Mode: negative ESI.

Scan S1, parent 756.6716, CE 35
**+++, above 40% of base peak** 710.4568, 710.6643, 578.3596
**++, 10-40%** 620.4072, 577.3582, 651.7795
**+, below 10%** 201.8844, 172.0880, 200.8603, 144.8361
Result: Ion formula probably C45H90NO7-. Much of the strong signal is not assigned to this ion. The spectrum may be mixed. Elutes at 10.5 min.

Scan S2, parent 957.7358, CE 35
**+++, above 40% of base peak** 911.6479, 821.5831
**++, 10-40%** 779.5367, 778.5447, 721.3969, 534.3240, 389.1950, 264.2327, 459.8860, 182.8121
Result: Ion formula probably C56H100F3O8-. This ion alone may not settle the call. Much of the strong signal is not assigned to this ion. Elutes at 10.5 min.

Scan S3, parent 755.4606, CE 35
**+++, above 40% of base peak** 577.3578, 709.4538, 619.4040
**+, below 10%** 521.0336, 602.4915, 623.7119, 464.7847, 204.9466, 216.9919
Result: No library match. Candidate ion formulas, none certain: C40H67O13-, score 0.48; C37H73O11P2-, score 0.44. Precursor loses CH2O2 to 709.4538. Elutes at 10.5 min.

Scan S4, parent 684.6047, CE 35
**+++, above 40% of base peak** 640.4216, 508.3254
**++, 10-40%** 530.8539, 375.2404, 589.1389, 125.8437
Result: Ion formula probably C42H83ClNO3-. This ion alone may not settle the call. Much of the strong signal is not assigned to this ion. Elutes at 10.5 min.

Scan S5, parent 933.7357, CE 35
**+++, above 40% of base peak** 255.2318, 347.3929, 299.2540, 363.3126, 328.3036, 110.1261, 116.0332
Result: Ion formula probably C56H101O10-. A better scan would help confirm this. Much of the strong signal is not assigned to this ion. Elutes at 10.5 min.

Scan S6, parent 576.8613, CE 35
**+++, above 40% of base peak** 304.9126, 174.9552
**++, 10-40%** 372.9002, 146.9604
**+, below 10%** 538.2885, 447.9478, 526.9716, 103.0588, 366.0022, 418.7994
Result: Likely inorganic or metal-containing ion. Elutes at 10.5 min.

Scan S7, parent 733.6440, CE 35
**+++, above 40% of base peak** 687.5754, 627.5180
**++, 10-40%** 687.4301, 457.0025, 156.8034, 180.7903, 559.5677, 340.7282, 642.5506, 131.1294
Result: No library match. No confident formula. Elutes at 10.5 min.

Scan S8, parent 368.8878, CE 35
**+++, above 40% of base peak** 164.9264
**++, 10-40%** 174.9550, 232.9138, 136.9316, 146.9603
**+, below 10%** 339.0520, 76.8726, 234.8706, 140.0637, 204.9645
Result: Likely inorganic or metal-containing ion. The spectrum may be mixed. Elutes at 10.5 min.

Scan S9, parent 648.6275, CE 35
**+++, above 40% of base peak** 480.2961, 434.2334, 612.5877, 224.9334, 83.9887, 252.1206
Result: Ion formula C42H82NO3-; adduct and structure open. This ion alone may not settle the call. Much of the strong signal is not assigned to this ion. The spectrum may be mixed. Elutes at 10.5 min.

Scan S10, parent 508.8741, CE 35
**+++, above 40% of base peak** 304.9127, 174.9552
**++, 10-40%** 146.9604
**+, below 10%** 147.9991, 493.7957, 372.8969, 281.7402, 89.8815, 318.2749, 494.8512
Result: Likely inorganic or metal-containing ion. Elutes at 10.5 min.

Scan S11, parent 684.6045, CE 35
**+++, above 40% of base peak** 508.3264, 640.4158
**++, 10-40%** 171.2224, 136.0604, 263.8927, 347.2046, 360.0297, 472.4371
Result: Ion formula probably C42H83ClNO3-. This ion alone may not settle the call. Much of the strong signal is not assigned to this ion. Elutes at 10.6 min.

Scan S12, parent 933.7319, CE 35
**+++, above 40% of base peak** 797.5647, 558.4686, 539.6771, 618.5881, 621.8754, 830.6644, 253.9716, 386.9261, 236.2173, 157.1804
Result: Ion formula probably C56H101O10-. A better scan would help confirm this. Much of the strong signal is not assigned to this ion. Elutes at 10.6 min.

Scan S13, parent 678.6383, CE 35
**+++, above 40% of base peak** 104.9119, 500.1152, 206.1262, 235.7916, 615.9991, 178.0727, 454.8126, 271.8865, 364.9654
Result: Ion formula probably C43H84NO4-. A better scan would help confirm this. Elutes at 10.6 min.

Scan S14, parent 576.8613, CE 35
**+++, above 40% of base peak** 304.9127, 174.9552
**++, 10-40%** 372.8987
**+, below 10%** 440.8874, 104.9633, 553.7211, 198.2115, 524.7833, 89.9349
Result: Likely inorganic or metal-containing ion. Elutes at 10.6 min.

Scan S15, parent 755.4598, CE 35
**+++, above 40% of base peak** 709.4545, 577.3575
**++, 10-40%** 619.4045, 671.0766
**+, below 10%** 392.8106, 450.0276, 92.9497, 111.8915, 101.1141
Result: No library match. Candidate ion formulas, none certain: C40H67O13-, score 0.31; C52H64ClO2-, score 0.21. Precursor loses CH2O2 to 709.4545. Elutes at 10.6 min.

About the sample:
Organism or sample type: Homo sapiens
Mass spectrometer: Obitrap ID-X Tribrid
Study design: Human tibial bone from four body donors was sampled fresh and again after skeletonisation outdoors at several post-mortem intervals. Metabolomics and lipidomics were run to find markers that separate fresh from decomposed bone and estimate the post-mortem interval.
Sample metadata: decomposition stage: Fresh; material: tibial bone; time: 2-10 days (fresh, pre-placement); clinical group: deceased body donor; method: HILIC, negative ESI, metabolomics
Dataset: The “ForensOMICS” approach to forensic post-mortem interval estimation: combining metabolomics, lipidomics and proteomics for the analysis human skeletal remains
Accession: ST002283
